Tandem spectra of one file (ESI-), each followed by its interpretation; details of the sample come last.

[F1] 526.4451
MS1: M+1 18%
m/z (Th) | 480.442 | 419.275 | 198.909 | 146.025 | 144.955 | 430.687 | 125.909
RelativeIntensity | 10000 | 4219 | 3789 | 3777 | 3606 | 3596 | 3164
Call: Best ion formula, uncertain: C31H60NO5-. Some main peaks are unassigned, so the spectrum may be mixed. It comes off at 336 s. CE 35.

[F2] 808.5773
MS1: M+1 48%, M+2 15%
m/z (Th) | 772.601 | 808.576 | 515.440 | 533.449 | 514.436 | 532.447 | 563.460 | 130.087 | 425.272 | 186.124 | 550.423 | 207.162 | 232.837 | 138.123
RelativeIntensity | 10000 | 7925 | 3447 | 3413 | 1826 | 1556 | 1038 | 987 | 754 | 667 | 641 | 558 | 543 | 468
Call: Neutral losses: HCl to 772.601. No confident formula. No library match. It comes off at 336 s. CE 35.

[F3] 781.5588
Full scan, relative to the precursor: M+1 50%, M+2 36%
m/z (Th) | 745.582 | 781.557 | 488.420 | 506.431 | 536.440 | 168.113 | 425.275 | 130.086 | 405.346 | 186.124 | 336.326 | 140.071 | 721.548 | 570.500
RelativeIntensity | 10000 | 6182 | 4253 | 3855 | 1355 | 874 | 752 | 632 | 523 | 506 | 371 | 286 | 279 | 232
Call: Neutral losses: HCl to 745.582. No confident formula. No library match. It comes off at 337 s. CE 35.

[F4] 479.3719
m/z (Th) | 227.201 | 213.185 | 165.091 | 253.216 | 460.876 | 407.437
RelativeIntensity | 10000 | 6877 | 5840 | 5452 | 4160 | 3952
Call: Ion C29H51O5-, likely [M-H]- of C29H52O5; structure open. This scan alone may not settle the call. Confidence 0.92. The spectrum may be mixed. It comes off at 337 s. CE 35.
Peak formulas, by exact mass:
- 253.216 = C16H29O2-
- 227.201 = C14H27O2-
- 213.185 = C13H25O2-
- 165.091 = C10H13O2-

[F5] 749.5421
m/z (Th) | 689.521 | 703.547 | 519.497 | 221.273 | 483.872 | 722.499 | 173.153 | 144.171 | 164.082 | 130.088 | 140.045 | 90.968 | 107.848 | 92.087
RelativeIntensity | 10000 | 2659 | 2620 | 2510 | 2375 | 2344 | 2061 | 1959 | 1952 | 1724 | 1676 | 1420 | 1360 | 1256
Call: Best ion formula, uncertain: C39H78N2O9P-. It comes off at 338 s. CE 35.

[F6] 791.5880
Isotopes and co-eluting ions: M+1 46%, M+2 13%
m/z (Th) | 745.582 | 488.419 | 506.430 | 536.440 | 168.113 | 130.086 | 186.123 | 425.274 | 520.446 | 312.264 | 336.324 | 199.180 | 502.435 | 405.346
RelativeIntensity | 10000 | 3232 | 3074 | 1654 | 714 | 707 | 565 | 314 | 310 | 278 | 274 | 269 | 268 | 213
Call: Best ion formula, uncertain: C42H84N2O9P-. This scan alone may not settle the call. Confidence 0.73. It comes off at 339 s. CE 35.
Peak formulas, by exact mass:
- 745.582 = C41H82N2O7P-
- 536.440 = C33H60O5-•
- 506.430 = C32H58O4-•
- 488.419 = C32H56O3-•
- 130.086 = C6H12NO2-

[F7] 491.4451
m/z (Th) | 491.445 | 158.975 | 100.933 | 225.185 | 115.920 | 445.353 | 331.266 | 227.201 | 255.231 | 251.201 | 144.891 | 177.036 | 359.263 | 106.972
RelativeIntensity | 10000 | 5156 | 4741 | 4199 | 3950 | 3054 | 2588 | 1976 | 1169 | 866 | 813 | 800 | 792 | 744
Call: Best ion formula, uncertain: C32H59O3-. Some main peaks are unassigned, so the spectrum may be mixed. The spectrum may be mixed. It comes off at 339 s. CE 35.

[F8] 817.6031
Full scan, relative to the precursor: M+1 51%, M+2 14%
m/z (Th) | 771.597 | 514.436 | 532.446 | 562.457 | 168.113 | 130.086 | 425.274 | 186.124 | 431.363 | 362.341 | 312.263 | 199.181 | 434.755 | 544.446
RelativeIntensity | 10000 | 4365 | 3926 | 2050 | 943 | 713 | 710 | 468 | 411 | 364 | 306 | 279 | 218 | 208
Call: Neutral losses: CH2O2 to 771.597. No confident formula. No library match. It comes off at 339 s. CE 35.

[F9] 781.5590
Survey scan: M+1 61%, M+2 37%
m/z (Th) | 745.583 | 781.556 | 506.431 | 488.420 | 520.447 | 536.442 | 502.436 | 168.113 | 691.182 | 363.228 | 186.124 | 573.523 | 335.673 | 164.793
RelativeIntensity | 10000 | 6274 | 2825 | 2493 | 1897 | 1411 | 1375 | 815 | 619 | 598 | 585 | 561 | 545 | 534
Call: Neutral losses: HCl to 745.583. No confident formula. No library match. It comes off at 340 s. CE 35.

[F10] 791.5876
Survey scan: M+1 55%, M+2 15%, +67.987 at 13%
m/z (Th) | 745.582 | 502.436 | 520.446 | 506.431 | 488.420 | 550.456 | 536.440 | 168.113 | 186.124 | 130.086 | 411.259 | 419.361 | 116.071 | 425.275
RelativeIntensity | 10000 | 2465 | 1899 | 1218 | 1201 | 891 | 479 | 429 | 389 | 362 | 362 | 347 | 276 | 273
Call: Best ion formula, uncertain: C42H84N2O9P-. This scan alone may not settle the call. Confidence 0.73. It comes off at 342 s. CE 35.
Peak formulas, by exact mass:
- 745.582 = C41H82N2O7P-
- 550.456 = C30H65NO5P-
- 520.446 = C29H63NO4P-
- 506.431 = C28H61NO4P-
- 502.436 = C29H61NO3P-
- 488.420 = C28H59NO3P-

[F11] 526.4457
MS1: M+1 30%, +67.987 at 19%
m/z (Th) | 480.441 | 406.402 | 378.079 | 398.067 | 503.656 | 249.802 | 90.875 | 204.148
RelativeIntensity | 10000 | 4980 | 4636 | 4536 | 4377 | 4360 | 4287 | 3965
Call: Ion formula C31H60NO5-; adduct and structure open. Some main peaks are unassigned, so the spectrum may be mixed. It comes off at 343 s. CE 35.

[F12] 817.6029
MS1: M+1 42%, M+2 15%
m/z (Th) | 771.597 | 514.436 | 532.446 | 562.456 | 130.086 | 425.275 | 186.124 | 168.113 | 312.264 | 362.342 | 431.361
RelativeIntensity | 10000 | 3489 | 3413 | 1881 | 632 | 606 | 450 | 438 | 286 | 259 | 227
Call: Neutral losses: CH2O2 to 771.597. No confident formula. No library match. It comes off at 343 s. CE 35.

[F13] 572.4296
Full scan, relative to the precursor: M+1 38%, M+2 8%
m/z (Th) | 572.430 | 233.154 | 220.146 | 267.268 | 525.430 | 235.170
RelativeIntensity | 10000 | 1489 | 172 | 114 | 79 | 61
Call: Best ion formula, uncertain: C35H58NO5-. Confidence 0.52. It comes off at 343 s. CE 35.
Peak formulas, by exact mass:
- 572.430 = C35H58NO5- precursor
- 267.268 = C18H35O-
- 235.170 = C15H23O2-
- 233.154 = C15H21O2-
- 220.146 = C14H20O2-•

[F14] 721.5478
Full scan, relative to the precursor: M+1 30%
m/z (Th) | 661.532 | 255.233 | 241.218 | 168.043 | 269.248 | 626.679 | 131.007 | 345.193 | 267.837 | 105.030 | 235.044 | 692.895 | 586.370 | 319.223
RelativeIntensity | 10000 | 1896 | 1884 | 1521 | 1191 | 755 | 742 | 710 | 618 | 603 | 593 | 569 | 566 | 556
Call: Ion formula C38H78N2O8P-; adduct and structure open. This scan alone may not settle the call. It comes off at 344 s. CE 35.

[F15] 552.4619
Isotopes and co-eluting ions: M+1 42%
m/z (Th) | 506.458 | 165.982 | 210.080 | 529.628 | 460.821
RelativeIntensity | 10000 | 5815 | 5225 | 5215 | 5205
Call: Best ion formula, uncertain: C33H62NO5-. Some main peaks are unassigned, so the spectrum may be mixed. It comes off at 344 s. CE 35.

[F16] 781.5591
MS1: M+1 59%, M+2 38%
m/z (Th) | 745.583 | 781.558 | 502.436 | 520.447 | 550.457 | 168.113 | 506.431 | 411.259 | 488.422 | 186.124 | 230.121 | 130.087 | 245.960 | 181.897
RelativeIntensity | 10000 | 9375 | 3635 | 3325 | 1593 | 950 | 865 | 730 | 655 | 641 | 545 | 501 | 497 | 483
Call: Neutral losses: HCl to 745.583. No confident formula. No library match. It comes off at 344 s. CE 35.

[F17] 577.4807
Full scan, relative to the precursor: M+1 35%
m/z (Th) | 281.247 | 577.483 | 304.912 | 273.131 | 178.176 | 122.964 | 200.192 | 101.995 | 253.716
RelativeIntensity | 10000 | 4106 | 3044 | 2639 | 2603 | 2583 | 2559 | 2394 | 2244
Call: Ion formula C36H65O5-; adduct and structure open. This scan alone may not settle the call. It comes off at 345 s. CE 35.

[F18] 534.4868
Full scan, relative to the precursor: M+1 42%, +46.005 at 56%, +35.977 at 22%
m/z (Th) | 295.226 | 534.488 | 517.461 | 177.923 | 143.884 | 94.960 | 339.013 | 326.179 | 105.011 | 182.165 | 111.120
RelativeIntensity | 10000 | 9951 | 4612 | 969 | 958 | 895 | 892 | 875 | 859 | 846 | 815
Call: Best ion formula, uncertain: C34H64NO3-. This scan alone may not settle the call. Confidence 0.88. It comes off at 345 s. CE 35.
Peak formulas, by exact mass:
- 534.488 = C34H64NO3- precursor
- 517.461 = C34H61O3-
- 295.226 = C18H31O3-

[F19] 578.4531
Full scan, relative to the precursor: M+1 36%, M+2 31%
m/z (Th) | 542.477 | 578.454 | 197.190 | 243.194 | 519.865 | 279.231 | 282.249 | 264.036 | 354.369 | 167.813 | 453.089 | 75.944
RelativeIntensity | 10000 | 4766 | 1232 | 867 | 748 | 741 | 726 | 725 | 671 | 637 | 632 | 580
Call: Formula candidates: C32H65ClNO5- (score 0.22, explains 43%). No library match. It comes off at 345 s. CE 35.

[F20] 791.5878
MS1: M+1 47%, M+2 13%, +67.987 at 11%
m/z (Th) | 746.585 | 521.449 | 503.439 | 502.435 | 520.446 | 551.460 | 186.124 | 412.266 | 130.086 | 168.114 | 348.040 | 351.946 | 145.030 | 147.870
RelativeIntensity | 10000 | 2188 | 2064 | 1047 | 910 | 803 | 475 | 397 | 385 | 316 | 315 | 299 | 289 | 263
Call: Best ion formula, uncertain: C42H84N2O9P-. This scan alone may not settle the call. It comes off at 346 s. CE 35.

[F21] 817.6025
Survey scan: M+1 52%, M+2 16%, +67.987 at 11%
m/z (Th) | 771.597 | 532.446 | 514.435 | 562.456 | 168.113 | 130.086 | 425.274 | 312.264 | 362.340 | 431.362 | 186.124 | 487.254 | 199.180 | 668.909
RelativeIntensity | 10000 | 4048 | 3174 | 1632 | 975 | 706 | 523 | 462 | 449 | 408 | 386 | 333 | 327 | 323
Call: Neutral losses: CH2O2 to 771.597. No confident formula. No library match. It comes off at 347 s. CE 35.

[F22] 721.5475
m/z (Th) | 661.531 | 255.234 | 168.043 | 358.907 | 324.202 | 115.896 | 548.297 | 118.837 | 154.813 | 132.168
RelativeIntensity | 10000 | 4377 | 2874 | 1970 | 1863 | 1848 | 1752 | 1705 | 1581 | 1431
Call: Best ion formula, uncertain: C38H78N2O8P-. This scan alone may not settle the call. The spectrum may be mixed. It comes off at 347 s. CE 35.

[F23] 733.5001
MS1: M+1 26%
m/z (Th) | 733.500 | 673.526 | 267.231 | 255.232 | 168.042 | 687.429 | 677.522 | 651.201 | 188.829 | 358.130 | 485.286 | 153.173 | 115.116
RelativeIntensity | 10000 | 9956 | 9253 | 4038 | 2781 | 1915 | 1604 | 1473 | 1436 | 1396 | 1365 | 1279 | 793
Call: Best ion formula, uncertain: C39H74O10P-. It comes off at 348 s. CE 35.

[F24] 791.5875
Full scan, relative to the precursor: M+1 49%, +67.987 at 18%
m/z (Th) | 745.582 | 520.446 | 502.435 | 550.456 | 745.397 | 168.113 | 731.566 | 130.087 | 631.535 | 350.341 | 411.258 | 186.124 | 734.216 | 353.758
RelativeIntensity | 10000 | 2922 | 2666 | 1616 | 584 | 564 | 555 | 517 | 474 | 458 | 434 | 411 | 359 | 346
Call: Best ion formula, uncertain: C42H84N2O9P-. This scan alone may not settle the call. Confidence 0.73. It comes off at 350 s. CE 35.
Peak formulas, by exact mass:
- 745.582 = C41H82N2O7P-
- 731.566 = C40H80N2O7P-
- 550.456 = C30H65NO5P-
- 520.446 = C29H63NO4P-
- 502.435 = C29H61NO3P-
- 350.341 = C23H44NO-
- 130.087 = C6H12NO2-

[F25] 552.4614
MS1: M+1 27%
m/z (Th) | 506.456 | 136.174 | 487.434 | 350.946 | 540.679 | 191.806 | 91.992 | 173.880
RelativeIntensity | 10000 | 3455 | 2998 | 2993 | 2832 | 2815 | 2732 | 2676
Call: Best ion formula, uncertain: C33H62NO5-. Some main peaks are unassigned, so the spectrum may be mixed. It comes off at 350 s. CE 35.

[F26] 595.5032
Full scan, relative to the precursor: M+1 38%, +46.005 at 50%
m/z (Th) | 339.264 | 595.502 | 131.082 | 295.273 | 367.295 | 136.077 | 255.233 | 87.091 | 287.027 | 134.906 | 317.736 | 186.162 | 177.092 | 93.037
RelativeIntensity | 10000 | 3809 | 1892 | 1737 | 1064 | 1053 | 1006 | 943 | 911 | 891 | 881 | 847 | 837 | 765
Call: [M-H]- of C35H68N2O5; a weak lead is CCCCCCCCCCCCCCCC(=O)OC(CCCCCC)CCCCCCC(=O)NC(CCCN)C(=O)O or something close to it. Confidence 0.52. It comes off at 351 s. CE 35.
Chance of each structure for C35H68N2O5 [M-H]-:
- 0.28 CCCCCCCCCCCCCCCC(=O)OC(CCCCCC)CCCCCCC(=O)NC(CCCN)C(=O)O
- 0.07 CCCCCCCCCCCCCCCC(=O)OC(CCCCCCCCCCC)CC(=O)NC(CCCN)C(=O)O (in silico)
- 0.65 other
Peak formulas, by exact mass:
- 595.502 = C35H67N2O5- precursor
- 367.295 = C21H39N2O3-
- 339.264 = C19H35N2O3-
- 295.273 = C18H35N2O-
- 177.092 = C11H13O2-
- 136.077 = C8H10NO-
- 131.082 = C5H11N2O2-

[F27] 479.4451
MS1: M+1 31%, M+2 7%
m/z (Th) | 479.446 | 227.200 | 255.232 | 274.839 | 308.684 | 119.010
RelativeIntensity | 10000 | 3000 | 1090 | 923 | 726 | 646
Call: Best ion formula, uncertain: C31H59O3-. Confidence 0.85. It comes off at 352 s. CE 35.
Peak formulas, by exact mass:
- 479.446 = C31H59O3- precursor
- 255.232 = C16H31O2-
- 227.200 = C14H27O2-

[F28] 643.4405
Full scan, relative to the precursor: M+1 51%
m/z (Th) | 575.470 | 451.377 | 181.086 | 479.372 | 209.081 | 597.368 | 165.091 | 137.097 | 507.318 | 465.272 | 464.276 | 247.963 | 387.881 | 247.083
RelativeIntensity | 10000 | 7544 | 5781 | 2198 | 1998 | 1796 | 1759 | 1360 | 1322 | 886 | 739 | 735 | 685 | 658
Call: No confident formula. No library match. It comes off at 352 s. CE 35.

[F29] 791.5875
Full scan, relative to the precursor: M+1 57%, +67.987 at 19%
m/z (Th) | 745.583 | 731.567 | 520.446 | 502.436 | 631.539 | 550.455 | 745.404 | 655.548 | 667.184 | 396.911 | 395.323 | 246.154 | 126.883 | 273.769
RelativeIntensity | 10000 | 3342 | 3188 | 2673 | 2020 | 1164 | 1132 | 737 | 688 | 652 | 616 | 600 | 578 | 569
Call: Best ion formula, uncertain: C42H84N2O9P-. This scan alone may not settle the call. Confidence 0.72. It comes off at 353 s. CE 35.
Peak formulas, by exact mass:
- 745.583 = C41H82N2O7P-
- 731.567 = C40H80N2O7P-
- 520.446 = C29H63NO4P-
- 502.436 = C29H61NO3P-

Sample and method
Organism or sample type: Homo sapiens
Acquired on: Obitrap ID-X Tribrid
Material: tibial bone
Clinical group: deceased body donor
Time: 872 days post-mortem
Method: HILIC, negative ESI, metabolomics
Decomposition stage: Skeletonised
Dataset: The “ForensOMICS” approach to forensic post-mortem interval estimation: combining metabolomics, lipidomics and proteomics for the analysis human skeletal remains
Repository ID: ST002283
